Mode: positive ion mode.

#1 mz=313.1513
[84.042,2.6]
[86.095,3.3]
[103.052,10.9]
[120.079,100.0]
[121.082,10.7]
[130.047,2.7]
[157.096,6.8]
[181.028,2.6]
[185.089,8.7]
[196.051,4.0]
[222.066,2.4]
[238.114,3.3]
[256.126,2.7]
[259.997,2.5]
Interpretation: [M+H]+ of C18H20N2O3; probably Phe-Phe, NC(Cc1ccccc1)C(=O)NC(Cc1ccccc1)C(=O)O or a near isomer. Class: Carboxylic acids and derivatives. It comes off at 3.2 min.
Assigned peaks: m/z 185.089 C8H13N2O3+; m/z 157.096 C7H13N2O2+; m/z 103.052 C8H7+
Chance of each structure for C18H20N2O3 [M+H]+: 0.85 Phe-Phe, NC(Cc1ccccc1)C(=O)NC(Cc1ccccc1)C(=O)O; 0.15 not listed

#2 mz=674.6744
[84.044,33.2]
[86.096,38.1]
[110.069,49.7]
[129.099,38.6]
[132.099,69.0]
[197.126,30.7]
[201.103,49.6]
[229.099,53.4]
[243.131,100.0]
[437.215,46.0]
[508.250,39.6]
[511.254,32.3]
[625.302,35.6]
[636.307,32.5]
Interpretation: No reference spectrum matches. No formula scored well. Fragments with one fitting formula: 86.096 C5H12N+. Often a marker: 86.096 (leucine or isoleucine immonium); isomers are possible. It comes off at 3.2 min.

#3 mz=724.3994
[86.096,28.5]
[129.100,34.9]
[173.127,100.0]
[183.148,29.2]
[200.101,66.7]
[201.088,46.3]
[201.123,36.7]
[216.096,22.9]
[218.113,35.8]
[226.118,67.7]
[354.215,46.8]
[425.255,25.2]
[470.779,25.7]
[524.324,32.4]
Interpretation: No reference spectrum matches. No formula scored well. Fragments with one fitting formula: 86.096 C5H12N+. Often a marker: 86.096 (leucine or isoleucine immonium); isomers are possible. It comes off at 3.3 min.

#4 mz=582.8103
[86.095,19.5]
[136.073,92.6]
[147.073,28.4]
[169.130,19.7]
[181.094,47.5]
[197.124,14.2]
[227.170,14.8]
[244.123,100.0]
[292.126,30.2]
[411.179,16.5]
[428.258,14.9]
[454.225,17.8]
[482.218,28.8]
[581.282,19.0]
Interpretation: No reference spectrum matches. No formula scored well. Fragments with one fitting formula: 147.073 C5H11N2O3+, 86.095 C5H12N+. Often a marker: 86.095 (leucine or isoleucine immonium); isomers are possible. It comes off at 3.2 min.

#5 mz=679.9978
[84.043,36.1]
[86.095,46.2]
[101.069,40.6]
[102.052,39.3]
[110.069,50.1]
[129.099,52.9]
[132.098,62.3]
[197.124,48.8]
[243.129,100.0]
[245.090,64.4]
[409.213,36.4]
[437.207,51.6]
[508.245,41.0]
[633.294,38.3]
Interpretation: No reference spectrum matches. No formula scored well. Fragments with one fitting formula: 102.052 C4H8NO2+, 101.069 C4H9N2O+, 86.095 C5H12N+. Often a marker: 86.095 (leucine or isoleucine immonium); isomers are possible. It comes off at 3.1 min.

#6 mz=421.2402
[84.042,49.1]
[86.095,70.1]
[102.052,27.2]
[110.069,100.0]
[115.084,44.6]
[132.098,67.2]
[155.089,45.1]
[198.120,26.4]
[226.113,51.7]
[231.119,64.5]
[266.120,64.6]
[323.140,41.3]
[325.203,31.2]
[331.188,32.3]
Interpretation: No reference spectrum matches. No formula scored well. Fragments with one fitting formula: 86.095 C5H12N+. Often a marker: 86.095 (leucine or isoleucine immonium); isomers are possible. It comes off at 3.1 min.

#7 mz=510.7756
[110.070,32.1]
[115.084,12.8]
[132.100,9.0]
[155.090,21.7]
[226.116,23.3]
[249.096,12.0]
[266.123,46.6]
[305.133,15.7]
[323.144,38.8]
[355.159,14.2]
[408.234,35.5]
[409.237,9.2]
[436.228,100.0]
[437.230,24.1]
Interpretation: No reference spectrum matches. No formula scored well. Fragments with one fitting formula: 115.084 C5H11N2O+. It comes off at 3.2 min.

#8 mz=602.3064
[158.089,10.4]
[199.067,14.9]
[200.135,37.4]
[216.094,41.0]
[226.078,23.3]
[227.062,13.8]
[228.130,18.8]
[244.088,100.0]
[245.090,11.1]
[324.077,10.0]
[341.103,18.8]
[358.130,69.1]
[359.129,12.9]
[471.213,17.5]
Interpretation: Tentatively CC(C)CC(NC(=O)C(CC(C)C)NC(=O)C(CC(N)=O)NC(=O)C(CCC(=O)O)NC(=O)C(N)CC(N)=O)C(=O)O or a related isomer (C25H43N7O10, [M+H]+). It comes off at 3.1 min.
Chance of each structure for C25H43N7O10 [M+H]+: 0.18 CC(C)CC(NC(=O)C(CC(C)C)NC(=O)C(CC(N)=O)NC(=O)C(CCC(=O)O)NC(=O)C(N)CC(N)=O)C(=O)O; 0.03 CCC(C)C(NC(=O)C(CC(N)=O)NC(=O)C(CCC(=O)O)NC(=O)C(N)CC(N)=O)C(=O)NC(CC(C)C)C(=O)O (in silico); 0.79 not listed

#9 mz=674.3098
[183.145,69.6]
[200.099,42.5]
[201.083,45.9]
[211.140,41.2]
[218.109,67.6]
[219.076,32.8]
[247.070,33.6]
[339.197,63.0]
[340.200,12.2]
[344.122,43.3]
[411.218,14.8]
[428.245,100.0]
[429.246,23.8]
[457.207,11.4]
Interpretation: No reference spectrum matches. No formula scored well. It comes off at 3.0 min.

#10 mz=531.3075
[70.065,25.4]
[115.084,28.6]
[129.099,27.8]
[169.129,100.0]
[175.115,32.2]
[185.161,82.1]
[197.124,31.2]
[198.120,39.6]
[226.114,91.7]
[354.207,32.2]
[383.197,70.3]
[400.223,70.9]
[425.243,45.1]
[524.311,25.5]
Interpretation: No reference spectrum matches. No formula scored well. Fragments with one fitting formula: 115.084 C5H11N2O+, 70.065 C4H8N+. Often a marker: 70.065 (proline immonium); isomers are possible. It comes off at 3.1 min.

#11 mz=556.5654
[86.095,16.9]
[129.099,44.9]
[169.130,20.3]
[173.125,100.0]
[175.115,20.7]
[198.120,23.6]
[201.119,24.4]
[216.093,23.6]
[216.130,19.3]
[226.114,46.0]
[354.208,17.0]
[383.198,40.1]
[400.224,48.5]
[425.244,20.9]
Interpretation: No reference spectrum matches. No formula scored well. Fragments with one fitting formula: 86.095 C5H12N+. Often a marker: 86.095 (leucine or isoleucine immonium); isomers are possible. It comes off at 3.1 min.

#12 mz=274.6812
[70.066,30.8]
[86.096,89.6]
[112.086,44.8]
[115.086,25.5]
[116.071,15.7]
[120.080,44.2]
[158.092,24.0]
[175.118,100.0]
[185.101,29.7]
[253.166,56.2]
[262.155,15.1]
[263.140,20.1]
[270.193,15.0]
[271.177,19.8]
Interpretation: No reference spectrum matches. No formula scored well. Fragments with one fitting formula: 70.066 C4H8N+. Often a marker: 70.066 (proline immonium); isomers are possible. It comes off at 3.3 min.

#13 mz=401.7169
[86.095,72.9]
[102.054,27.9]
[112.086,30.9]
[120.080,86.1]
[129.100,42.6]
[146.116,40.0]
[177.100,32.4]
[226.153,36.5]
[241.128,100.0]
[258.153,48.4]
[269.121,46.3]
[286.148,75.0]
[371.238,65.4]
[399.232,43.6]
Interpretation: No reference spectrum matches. No formula scored well. Fragments with one fitting formula: 102.054 C4H8NO2+, 86.095 C5H12N+. Often a marker: 86.095 (leucine or isoleucine immonium); isomers are possible. It comes off at 3.2 min.

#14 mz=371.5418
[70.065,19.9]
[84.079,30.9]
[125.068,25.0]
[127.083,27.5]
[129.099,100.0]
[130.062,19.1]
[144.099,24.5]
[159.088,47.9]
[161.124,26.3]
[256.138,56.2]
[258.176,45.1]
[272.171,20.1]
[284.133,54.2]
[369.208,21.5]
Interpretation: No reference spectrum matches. No formula scored well. Fragments with one fitting formula: 84.079 C5H10N+, 70.065 C4H8N+. Often a marker: 84.079 (lysine or pipecolate immonium), 70.065 (proline immonium); isomers are possible. It comes off at 3.1 min.

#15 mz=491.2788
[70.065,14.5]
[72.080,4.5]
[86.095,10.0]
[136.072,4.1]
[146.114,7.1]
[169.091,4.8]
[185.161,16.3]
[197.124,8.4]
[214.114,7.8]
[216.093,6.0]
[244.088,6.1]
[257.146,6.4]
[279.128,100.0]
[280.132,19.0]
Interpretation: Best ion formula, uncertain: C25H39N4O6+. A better scan would help confirm this. It comes off at 3.0 min.
Assigned peaks: m/z 244.088 C9H14N3O5+; m/z 216.093 C8H14N3O4+; m/z 214.114 C9H16N3O3+; m/z 185.161 C10H21N2O+; m/z 86.095 C5H12N+; m/z 72.080 C4H10N+; m/z 70.065 C4H8N+
Chance of each structure for C25H38N4O6 [M+H]+: 0.09 tyrosyl-l-valyl-l-prolyl-l-leucine, CC(C)CC(NC(=O)C1CCCN1C(=O)C(NC(=O)C(N)Cc1ccc(O)cc1)C(C)C)C(=O)O; 0.03 CCC(C)C(NC(=O)C1CCCN1C(=O)C(NC(=O)C(N)Cc1ccc(O)cc1)C(C)C)C(=O)O (in silico); 0.88 not listed

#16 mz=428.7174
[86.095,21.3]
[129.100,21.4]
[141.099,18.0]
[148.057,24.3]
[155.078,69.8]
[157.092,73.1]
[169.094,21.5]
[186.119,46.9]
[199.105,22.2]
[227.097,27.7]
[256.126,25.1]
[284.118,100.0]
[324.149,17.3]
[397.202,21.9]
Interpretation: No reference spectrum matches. No formula scored well. Fragments with one fitting formula: 86.095 C5H12N+. Often a marker: 86.095 (leucine or isoleucine immonium); isomers are possible. It comes off at 3.1 min.

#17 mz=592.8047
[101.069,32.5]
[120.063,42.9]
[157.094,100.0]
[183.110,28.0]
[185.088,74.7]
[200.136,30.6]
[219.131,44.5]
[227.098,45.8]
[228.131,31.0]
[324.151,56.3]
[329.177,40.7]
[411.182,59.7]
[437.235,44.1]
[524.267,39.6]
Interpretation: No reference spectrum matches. No formula scored well. Fragments with one fitting formula: 120.063 C4H10NO3+, 101.069 C4H9N2O+. It comes off at 3.2 min.

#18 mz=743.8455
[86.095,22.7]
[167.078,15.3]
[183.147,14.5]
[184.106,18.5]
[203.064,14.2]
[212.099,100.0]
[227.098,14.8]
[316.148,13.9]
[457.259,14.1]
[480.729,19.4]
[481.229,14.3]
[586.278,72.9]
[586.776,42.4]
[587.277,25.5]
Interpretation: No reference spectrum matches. No formula scored well. Fragments with one fitting formula: 86.095 C5H12N+. Often a marker: 86.095 (leucine or isoleucine immonium); isomers are possible. It comes off at 3.0 min.

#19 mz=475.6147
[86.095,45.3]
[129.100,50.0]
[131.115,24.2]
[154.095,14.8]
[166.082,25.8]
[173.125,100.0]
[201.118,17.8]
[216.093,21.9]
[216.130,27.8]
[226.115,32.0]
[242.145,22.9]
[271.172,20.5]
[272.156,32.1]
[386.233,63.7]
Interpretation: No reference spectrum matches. No formula scored well. Fragments with one fitting formula: 86.095 C5H12N+. Often a marker: 86.095 (leucine or isoleucine immonium); isomers are possible. It comes off at 3.0 min.

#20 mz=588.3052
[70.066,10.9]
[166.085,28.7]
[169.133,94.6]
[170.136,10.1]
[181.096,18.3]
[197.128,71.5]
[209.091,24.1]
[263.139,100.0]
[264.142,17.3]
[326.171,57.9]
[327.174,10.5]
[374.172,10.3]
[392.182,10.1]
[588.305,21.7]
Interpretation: [M+H]+ of C29H41N5O8; probably CC(C)C(NC(=O)C1CCCN1)C(=O)NC(CCC(=O)O)C(=O)N1CCCC1C(=O)NC(Cc1ccccc1)C(=O)O or a near isomer. Class: Polypeptides. A better scan would help confirm this. It comes off at 3.3 min.
Assigned peaks: m/z 374.172 C19H24N3O5+; m/z 209.091 C10H13N2O3+; m/z 197.128 C10H17N2O2+; m/z 181.096 C9H13N2O2+; m/z 169.133 C9H17N2O+; m/z 166.085 C9H12NO2+; m/z 70.066 C4H8N+
Chance of each structure for C29H41N5O8 [M+H]+: 0.71 CC(C)C(NC(=O)C1CCCN1)C(=O)NC(CCC(=O)O)C(=O)N1CCCC1C(=O)NC(Cc1ccccc1)C(=O)O; 0.29 not listed

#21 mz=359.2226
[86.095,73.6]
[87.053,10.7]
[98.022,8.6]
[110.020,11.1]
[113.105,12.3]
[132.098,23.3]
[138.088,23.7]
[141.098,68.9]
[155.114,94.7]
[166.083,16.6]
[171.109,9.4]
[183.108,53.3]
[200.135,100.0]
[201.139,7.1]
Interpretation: Best ion formula, uncertain: C16H31N4O5+. A better scan would help confirm this. It comes off at 3.1 min.

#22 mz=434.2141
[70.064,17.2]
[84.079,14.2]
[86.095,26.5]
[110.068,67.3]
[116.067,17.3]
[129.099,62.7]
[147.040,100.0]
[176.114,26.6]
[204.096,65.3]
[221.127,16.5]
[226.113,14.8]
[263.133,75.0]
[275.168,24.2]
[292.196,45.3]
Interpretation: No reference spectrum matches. No formula scored well. Fragments with one fitting formula: 86.095 C5H12N+, 84.079 C5H10N+, 70.064 C4H8N+. Often a marker: 86.095 (leucine or isoleucine immonium), 70.064 (proline immonium); isomers are possible. It comes off at 3.1 min.

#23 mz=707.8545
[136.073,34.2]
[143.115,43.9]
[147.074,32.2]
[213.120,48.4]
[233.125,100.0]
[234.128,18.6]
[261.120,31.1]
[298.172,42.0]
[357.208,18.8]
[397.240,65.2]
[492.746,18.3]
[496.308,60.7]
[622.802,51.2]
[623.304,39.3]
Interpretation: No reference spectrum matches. No formula scored well. Fragments with one fitting formula: 147.074 C5H11N2O3+. It comes off at 3.2 min.

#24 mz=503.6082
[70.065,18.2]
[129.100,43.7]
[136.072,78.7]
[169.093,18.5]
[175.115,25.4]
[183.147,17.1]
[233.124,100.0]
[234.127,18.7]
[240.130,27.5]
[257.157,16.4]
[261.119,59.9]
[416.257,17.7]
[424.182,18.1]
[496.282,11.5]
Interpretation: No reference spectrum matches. No formula scored well. Fragments with one fitting formula: 70.065 C4H8N+. Often a marker: 70.065 (proline immonium); isomers are possible. It comes off at 3.2 min.

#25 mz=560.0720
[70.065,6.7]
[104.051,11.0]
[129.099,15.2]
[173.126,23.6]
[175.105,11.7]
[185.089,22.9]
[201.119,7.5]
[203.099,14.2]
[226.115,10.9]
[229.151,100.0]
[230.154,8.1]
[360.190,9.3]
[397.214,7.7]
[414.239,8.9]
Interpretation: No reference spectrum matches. No formula scored well. Fragments with one fitting formula: 70.065 C4H8N+. It comes off at 3.2 min.

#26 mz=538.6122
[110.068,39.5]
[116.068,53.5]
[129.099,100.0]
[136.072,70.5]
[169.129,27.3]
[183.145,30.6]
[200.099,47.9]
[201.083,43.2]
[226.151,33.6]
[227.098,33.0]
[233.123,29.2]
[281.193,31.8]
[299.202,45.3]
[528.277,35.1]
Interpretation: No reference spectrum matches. No formula scored well. Fragments with one fitting formula: 116.068 C5H10NO2+. It comes off at 3.1 min.

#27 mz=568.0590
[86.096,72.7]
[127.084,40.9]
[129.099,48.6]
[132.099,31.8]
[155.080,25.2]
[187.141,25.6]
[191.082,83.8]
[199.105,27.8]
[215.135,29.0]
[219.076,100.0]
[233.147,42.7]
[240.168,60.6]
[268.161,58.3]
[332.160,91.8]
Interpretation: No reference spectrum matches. Tentative formulas, best first: C21H29BrCl2N3O6+, score 0.08. Fragments with one fitting formula: 86.096 C5H12N+. Often a marker: 86.096 (leucine or isoleucine immonium); isomers are possible. It comes off at 3.2 min.

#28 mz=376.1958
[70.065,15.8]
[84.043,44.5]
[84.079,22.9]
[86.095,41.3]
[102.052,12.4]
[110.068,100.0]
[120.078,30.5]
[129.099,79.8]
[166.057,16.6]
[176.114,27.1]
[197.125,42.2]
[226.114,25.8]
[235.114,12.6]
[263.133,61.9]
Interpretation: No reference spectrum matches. No formula scored well. Fragments with one fitting formula: 86.095 C5H12N+, 84.079 C5H10N+, 70.065 C4H8N+. Often a marker: 86.095 (leucine or isoleucine immonium), 84.079 (lysine or pipecolate immonium), 70.065 (proline immonium); isomers are possible. It comes off at 3.1 min.

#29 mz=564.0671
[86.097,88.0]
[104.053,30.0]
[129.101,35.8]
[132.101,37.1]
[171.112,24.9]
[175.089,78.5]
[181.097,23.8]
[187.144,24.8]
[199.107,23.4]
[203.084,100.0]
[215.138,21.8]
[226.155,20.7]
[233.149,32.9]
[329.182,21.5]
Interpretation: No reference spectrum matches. No formula scored well. Fragments with one fitting formula: 86.097 C5H12N+. Often a marker: 86.097 (leucine or isoleucine immonium); isomers are possible. It comes off at 3.3 min.

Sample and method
Species: Mus musculus
Mass spectrometer: impact
This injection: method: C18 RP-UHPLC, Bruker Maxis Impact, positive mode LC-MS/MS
Tags: GNPS, Metabolomics, mus musculus
